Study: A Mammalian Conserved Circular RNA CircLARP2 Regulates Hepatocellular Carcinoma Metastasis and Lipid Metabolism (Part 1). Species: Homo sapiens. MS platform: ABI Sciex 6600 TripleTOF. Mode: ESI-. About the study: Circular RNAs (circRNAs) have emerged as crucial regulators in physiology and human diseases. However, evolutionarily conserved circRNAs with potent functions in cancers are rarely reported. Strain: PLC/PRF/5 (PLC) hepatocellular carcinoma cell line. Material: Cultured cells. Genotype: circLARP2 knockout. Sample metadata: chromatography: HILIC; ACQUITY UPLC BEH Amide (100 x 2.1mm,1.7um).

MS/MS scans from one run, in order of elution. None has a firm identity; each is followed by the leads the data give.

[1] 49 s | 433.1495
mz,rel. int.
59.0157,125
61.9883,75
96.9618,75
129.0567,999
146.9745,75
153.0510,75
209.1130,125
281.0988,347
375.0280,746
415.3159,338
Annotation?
Tentative composition C22H25O9-. The spectrum may be mixed.

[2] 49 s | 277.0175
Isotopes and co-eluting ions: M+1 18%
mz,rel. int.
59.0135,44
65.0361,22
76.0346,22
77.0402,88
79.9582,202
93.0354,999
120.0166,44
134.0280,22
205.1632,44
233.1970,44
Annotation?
C13H9O5S-; most likely C13H10O5S as [M-H]-. No structure assigned.
Chance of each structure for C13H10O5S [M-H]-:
  2-phenoxycarbonylbenzenesulfonic acid, O=C(Oc1ccccc1)c1ccccc1S(=O)(=O)O: 0.46
  4-phenoxycarbonylbenzenesulfonic acid, O=C(Oc1ccccc1)c1ccc(S(=O)(=O)O)cc1: 0.08
  something else: 0.46
Assigned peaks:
  59.0135 C2H3O2-
  77.0402 C6H5-
  93.0354 C6H5O-

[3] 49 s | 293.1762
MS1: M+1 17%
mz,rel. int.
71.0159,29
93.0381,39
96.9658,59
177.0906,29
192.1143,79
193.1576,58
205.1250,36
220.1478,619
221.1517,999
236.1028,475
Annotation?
Composition C17H25O4-; not identified further. This scan alone may not settle the call. Much of the strong signal is not assigned to this ion.

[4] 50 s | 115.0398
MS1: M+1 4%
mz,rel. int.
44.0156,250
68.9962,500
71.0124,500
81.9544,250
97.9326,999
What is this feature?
Tentative composition C5H7O3-. This scan alone may not settle the call. Much of the strong signal is not assigned to this ion.

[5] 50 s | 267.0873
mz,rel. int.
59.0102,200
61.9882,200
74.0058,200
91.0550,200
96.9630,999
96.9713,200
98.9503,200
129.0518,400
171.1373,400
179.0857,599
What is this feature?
Small ions: 91.0550 C7H7-. The spectrum may be mixed.

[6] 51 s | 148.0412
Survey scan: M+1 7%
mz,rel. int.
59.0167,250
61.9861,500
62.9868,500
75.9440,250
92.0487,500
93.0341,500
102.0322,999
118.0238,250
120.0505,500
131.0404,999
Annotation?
Composition C8H6NO2-; not identified further. Much of the strong signal is not assigned to this ion.

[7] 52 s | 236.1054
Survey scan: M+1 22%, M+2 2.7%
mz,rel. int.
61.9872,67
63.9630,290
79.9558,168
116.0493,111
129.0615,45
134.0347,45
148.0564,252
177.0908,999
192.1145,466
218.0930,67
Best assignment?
Precursor loses CO2 to 192.1145. Formula candidates: C9H19NO4P- (score 0.24, explains 46%).

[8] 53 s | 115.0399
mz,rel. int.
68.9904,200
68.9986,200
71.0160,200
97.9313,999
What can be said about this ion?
Tentative composition C5H7O3-. This scan alone may not settle the call. Much of the strong signal is not assigned to this ion.

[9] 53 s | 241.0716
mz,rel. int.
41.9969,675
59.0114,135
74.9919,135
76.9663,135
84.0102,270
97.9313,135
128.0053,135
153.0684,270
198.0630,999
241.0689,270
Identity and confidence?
Composition C12H9N4O2-; not identified further. This scan alone may not settle the call. Much of the strong signal is not assigned to this ion.

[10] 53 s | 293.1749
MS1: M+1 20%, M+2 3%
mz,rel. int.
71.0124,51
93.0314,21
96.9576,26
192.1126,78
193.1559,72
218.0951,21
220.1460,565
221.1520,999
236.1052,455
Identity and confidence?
Composition C17H25O4-; not identified further. This scan alone may not settle the call.
Assigned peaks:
  220.1460 C14H20O2-•
  236.1052 C13H16O4-•

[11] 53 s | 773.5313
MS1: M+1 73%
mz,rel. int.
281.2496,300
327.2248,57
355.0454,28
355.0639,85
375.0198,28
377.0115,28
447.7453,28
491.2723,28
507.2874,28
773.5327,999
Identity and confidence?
C42H78O10P-; most likely C42H79O10P as [M-H]-. No structure assigned. Likely class: Glycerophospholipids.
Assigned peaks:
  281.2496 C18H33O2-
  773.5327 precursor

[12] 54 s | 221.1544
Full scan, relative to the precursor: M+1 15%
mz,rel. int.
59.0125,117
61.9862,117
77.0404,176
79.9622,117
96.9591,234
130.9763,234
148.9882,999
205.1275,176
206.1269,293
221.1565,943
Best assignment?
Small ions: 77.0404 C6H5-.

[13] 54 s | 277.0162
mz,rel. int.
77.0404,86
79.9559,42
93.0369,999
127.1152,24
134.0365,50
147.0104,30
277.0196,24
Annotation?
C13H9O5S-; most likely C13H10O5S as [M-H]-. No structure assigned.

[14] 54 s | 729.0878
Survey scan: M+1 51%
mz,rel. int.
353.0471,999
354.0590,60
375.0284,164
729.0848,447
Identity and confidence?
No confident match or formula.

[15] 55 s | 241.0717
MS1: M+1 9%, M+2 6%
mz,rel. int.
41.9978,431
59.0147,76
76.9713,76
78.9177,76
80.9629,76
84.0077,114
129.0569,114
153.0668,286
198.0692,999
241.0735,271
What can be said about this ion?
Composition C12H9N4O2-; not identified further. This scan alone may not settle the call.
